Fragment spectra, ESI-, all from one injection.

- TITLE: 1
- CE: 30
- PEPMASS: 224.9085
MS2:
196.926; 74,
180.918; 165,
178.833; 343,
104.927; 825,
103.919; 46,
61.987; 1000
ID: Reads as inorganic or metal-containing ion. RT 12.2 min.

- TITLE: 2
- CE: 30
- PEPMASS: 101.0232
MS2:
101.023; 237 [precursor],
77.961; 212,
73.028; 1000 [C3H5O2- loss of CO],
59.013; 747 [C2H3O2- loss of C2H2O]
ID: Best ion formula, uncertain: C4H5O3-. RT 12.2 min.

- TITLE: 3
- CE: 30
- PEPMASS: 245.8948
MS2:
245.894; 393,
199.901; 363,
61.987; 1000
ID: Reads as inorganic or metal-containing ion. This scan alone may not settle the call. RT 12.2 min.

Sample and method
Organism or sample type: Arabidopsis thaliana
Acquired on: Thermo Q Exactive HF hybrid Orbitrap
Sample: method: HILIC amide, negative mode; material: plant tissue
Dataset: Arabidopsis Nit1 knockout metabolomics
Repository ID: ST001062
